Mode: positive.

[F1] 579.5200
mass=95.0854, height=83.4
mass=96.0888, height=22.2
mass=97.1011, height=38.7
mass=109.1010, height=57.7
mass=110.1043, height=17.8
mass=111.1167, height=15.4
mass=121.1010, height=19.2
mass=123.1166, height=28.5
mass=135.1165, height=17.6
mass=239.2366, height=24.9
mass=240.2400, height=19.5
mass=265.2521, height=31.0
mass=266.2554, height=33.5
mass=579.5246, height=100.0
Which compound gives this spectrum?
By mass alone: 135.1165 C10H15+, 123.1166 C9H15+, 121.1010 C9H13+, 111.1167 C8H15+, 109.1010 C8H13+, 97.1011 C7H13+, 95.0854 C7H11+. Formula: undetermined. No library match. Retention time: 50.1 min.

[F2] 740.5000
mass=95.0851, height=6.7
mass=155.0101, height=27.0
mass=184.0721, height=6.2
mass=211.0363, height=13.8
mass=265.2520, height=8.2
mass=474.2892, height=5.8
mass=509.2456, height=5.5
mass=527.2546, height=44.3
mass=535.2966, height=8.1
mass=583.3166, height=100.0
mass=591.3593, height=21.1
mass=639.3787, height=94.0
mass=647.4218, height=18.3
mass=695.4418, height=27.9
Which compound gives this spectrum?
Losses from the precursor: C2H7N to 695.4418. By mass alone: 95.0851 C7H11+. Formula: undetermined. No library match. Retention time: 50.1 min.

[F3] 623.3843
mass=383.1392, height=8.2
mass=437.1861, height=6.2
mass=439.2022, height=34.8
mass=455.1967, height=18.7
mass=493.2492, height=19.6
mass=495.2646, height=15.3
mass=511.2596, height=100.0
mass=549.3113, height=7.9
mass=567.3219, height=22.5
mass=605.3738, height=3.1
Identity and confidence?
Losses from the precursor: C4H8 to 567.3219. Ranked ion formulas (unconfirmed): C45H51O2+, score 0.69; C40H51N2O4+, score 0.10. If right, neutral C45H50O2, [M+H]+. Under C45H51O2+: assigned ions: 567.3219 C41H43O2+, 549.3113 C41H41O+, 511.2596 C37H35O2+, 495.2646 C37H35O+, 493.2492 C37H33O+, 455.1967 C33H27O2+, 439.2022 C33H27O+, 437.1861 C33H25O+. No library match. Retention time: 50.1 min.

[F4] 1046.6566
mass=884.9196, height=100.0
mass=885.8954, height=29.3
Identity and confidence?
Tentative composition C52H97NNaO18+. This scan alone may not settle the call. Retention time: 50.3 min.

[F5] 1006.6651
mass=97.0283, height=2.6
mass=127.0387, height=2.1
mass=145.0492, height=2.4
mass=252.2681, height=12.2 C17H34N+
mass=256.2630, height=3.0
mass=264.2681, height=100.0 C18H34N+
mass=282.2787, height=14.3 C18H36NO+
mass=490.4975, height=3.3
mass=502.4975, height=6.3 C34H64NO+
mass=504.5132, height=7.0 C34H66NO+
mass=520.5076, height=12.7
What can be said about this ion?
Tentatively iGb3Cer d18:1/16:0, CCCCCCCCCCCCCC=CC(O)C(COC1OC(CO)C(OC2OC(CO)C(O)C(OC3OC(CO)C(O)C(O)C3O)C2O)C(O)C1O)NC(=O)CCCCCCCCCCCCCCC or a related isomer (C52H97NO18, [M+H-H2O]+). Likely class: Sphingolipids. Retention time: 50.4 min.
Candidates for C52H97NO18 [M+H-H2O]+, with the chance of each: CCCCCCCCCCCCCC=CC(O)C(COC1OC(CO)C(OC2OC(CO)C(OC3OC(CO)C(O)C(O)C3O)C(O)C2O)C(O)C1O)NC(=O)CCCCCCCCCCCCCCC (0.24) | iGb3Cer d18:1/16:0, CCCCCCCCCCCCCC=CC(O)C(COC1OC(CO)C(OC2OC(CO)C(O)C(OC3OC(CO)C(O)C(O)C3O)C2O)C(O)C1O)NC(=O)CCCCCCCCCCCCCCC (0.06) | CCCCCCCCCCCCCC=CC(O)C(COC1OC(COC2OC(COC3OC(CO)C(O)C(O)C3O)C(O)C(O)C2O)C(O)C(O)C1O)NC(=O)CCCCCCCCCCCCCCC (0.04) | other (0.66)

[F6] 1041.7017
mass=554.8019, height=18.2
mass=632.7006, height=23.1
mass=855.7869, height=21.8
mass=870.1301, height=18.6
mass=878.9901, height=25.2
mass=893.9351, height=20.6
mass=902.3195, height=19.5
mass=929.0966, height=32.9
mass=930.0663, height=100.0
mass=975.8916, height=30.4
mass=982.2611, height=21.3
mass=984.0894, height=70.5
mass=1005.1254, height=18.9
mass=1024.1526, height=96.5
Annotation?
Tentative composition C52H101N2O18+. This ion alone may not settle the call. Much of the strong signal is not assigned to this ion. Retention time: 50.4 min.

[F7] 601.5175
mass=91.0539, height=8.2 C7H7+
mass=93.0697, height=32.0 C7H9+
mass=95.0854, height=44.4 C7H11+
mass=97.1010, height=13.9 C7H13+
mass=107.0853, height=22.1 C8H11+
mass=109.1009, height=20.5 C8H13+
mass=121.1009, height=22.8 C9H13+
mass=123.1165, height=11.1 C9H15+
mass=131.0852, height=9.0 C10H11+
mass=135.1166, height=14.8 C10H15+
mass=159.1163, height=8.8 C12H15+
mass=177.1634, height=24.6 C13H21+
mass=341.3037, height=100.0 C21H41O3+
mass=601.5165, height=49.3 C39H69O4+ (precursor)
Best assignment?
Tentative composition C39H69O4+. Retention time: 50.4 min.

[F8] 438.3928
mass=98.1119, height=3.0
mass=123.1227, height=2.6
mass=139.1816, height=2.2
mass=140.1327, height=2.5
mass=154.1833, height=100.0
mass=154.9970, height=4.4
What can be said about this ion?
Tentative composition C27H52NO3+. Much of the strong signal is not assigned to this ion. Retention time: 50.5 min.

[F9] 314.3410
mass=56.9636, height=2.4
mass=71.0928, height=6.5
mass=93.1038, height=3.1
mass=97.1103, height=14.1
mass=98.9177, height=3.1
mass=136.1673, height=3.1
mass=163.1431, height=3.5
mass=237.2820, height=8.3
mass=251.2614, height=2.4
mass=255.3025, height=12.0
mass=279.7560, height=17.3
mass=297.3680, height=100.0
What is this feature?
The ion is C20H44NO+. This scan alone may not settle the call. Much of the strong signal is not assigned to this ion. Retention time: 50.5 min.

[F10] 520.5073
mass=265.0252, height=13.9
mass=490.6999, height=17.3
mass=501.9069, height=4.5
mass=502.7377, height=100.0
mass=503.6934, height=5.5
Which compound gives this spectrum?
Tentative composition C34H66NO2+. Much of the strong signal is not assigned to this ion. Retention time: 50.5 min.

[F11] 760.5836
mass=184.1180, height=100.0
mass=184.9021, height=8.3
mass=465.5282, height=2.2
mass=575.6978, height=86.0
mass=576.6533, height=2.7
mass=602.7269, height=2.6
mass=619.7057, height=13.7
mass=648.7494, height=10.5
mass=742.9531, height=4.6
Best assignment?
Tentative composition C42H83NO8P+. This scan alone may not settle the call. Much of the strong signal is not assigned to this ion. Retention time: 50.5 min.

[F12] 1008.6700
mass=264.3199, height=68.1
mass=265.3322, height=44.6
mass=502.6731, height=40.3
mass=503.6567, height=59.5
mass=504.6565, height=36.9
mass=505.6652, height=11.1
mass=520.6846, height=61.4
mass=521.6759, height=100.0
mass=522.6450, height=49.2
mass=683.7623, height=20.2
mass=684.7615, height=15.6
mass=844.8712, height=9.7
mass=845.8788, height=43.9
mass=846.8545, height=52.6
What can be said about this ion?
Tentative composition C52H96NO17+. The selected precursor is its M+2 isotope peak. Retention time: 50.5 min.

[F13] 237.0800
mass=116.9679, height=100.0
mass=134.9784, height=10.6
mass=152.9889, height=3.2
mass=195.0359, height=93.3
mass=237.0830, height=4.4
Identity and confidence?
Probably not a sample metabolite as such: calcium adduct ion, CaC8H21O3S+. Retention time: 50.5 min.

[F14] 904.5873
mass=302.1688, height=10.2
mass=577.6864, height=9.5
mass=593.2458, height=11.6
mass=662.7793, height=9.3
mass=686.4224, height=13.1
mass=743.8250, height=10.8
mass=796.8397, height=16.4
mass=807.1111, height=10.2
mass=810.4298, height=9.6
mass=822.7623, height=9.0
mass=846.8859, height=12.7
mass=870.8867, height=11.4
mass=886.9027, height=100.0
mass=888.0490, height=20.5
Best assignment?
Tentative composition C47H87NO13P+. Much of the strong signal is not assigned to this ion. Retention time: 50.6 min.

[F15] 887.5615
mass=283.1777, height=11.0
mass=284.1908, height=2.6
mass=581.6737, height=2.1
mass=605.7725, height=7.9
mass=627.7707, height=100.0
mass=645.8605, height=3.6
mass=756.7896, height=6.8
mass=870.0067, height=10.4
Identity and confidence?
Tentative composition C45H85NaO13P+. This scan alone may not settle the call. Much of the strong signal is not assigned to this ion. Retention time: 50.6 min.

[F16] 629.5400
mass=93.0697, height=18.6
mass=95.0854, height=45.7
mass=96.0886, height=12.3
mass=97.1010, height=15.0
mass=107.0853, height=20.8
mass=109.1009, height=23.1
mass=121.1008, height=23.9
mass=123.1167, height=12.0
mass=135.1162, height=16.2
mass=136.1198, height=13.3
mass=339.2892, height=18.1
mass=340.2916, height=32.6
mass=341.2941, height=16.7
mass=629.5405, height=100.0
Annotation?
Tentative composition C41H71O4+. Retention time: 50.6 min.

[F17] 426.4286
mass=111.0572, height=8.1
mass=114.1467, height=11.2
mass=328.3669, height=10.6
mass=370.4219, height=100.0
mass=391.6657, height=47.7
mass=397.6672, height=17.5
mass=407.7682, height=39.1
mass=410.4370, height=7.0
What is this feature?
The ion is C27H56NO2+. This scan alone may not settle the call. Much of the strong signal is not assigned to this ion. Retention time: 50.7 min.

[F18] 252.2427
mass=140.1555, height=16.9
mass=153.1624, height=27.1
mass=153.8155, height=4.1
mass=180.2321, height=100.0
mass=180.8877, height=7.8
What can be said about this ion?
The ion is C15H30N3+. This scan alone may not settle the call. Much of the strong signal is not assigned to this ion. Retention time: 50.8 min.

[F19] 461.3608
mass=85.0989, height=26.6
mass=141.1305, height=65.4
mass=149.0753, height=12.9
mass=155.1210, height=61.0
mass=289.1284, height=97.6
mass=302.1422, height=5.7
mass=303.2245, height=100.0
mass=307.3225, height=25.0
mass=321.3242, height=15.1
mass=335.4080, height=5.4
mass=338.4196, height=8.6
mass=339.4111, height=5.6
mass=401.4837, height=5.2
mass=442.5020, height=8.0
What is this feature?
The ion is C29H49O4+. This scan alone may not settle the call. Much of the strong signal is not assigned to this ion. Retention time: 50.8 min.

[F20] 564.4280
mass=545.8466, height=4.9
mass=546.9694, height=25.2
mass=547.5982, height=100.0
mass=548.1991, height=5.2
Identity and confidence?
Tentative composition C30H62NO6S+. This scan alone may not settle the call. Much of the strong signal is not assigned to this ion. Retention time: 50.8 min.

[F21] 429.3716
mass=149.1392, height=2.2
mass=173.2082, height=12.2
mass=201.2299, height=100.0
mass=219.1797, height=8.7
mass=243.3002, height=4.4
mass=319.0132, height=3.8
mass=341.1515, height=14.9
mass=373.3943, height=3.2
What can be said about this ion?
Tentative composition C29H49O2+. This scan alone may not settle the call. Retention time: 50.9 min.

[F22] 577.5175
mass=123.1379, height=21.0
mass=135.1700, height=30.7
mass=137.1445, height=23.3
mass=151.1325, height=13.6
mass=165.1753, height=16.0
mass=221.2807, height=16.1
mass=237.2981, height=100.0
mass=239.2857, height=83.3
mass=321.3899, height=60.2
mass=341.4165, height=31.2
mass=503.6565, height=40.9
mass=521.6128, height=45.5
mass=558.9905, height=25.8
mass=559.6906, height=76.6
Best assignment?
The ion is C37H69O4+. This scan alone may not settle the call. Retention time: 51.0 min.

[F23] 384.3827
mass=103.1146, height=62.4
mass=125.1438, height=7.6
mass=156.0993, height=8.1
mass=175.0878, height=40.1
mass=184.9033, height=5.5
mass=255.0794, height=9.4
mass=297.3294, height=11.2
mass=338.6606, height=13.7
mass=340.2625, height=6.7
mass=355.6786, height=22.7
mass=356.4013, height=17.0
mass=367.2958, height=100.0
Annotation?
The ion is C24H50NO2+. Much of the strong signal is not assigned to this ion. Retention time: 51.0 min.

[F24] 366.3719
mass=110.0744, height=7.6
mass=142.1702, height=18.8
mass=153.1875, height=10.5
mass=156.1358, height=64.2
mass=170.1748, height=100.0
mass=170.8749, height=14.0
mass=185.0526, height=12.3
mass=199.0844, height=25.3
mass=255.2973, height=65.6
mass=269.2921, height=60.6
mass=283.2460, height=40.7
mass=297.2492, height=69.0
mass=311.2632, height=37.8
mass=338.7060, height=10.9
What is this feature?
Tentative composition C24H48NO+. This scan alone may not settle the call. Much of the strong signal is not assigned to this ion. Retention time: 51.0 min.

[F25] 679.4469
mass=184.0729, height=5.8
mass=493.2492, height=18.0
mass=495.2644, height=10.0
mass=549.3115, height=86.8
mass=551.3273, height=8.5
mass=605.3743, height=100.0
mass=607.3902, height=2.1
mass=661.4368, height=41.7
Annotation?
Losses from the precursor: H2O to 661.4368. Ranked ion formulas (unconfirmed): C42H64O5P+, score 0.26. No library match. Retention time: 51.1 min.

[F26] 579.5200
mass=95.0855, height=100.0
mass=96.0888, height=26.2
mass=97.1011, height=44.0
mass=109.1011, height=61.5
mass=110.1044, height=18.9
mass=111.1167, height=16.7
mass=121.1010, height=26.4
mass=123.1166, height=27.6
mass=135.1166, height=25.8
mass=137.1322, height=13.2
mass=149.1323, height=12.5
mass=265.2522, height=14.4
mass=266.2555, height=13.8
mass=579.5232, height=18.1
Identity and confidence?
By mass alone: 149.1323 C11H17+, 137.1322 C10H17+, 135.1166 C10H15+, 123.1166 C9H15+, 121.1010 C9H13+, 111.1167 C8H15+, 109.1011 C8H13+, 97.1011 C7H13+, 95.0855 C7H11+. Formula: undetermined. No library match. Retention time: 51.1 min.

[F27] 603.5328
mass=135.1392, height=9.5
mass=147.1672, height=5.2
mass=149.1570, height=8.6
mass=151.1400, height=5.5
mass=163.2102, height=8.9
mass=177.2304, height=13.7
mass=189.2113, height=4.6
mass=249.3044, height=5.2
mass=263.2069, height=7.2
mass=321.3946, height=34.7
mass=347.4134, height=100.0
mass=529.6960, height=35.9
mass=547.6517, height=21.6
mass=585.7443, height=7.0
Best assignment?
Tentative composition C39H71O4+. Retention time: 51.2 min.

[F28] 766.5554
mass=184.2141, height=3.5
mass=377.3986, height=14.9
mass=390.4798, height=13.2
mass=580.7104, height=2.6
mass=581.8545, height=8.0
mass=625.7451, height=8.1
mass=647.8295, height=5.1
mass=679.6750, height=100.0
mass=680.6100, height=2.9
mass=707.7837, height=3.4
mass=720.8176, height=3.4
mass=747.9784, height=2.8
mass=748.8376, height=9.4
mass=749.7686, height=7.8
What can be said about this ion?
Tentative composition C40H81NO10P+. Much of the strong signal is not assigned to this ion. Retention time: 51.2 min.

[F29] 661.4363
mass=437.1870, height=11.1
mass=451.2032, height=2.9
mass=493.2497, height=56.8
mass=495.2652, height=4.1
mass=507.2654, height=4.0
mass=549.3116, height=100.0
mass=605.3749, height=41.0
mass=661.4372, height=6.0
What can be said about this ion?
Losses from the precursor: C4H8 to 605.3749. Ranked ion formulas (unconfirmed): C42H62O4P+, score 0.29. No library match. Retention time: 51.2 min.

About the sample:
Source: Homo sapiens
MS platform: LTQ Orbitrap Velos
Preparation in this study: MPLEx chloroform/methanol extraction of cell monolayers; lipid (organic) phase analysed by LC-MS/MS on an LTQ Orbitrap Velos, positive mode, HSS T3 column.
Run details: method: lipidomics LC-MS/MS positive mode, HSS T3 column, LTQ Orbitrap Velos; treatment: icMERS-CoV infection; time: 12 h; material: primary human airway epithelial cells
Data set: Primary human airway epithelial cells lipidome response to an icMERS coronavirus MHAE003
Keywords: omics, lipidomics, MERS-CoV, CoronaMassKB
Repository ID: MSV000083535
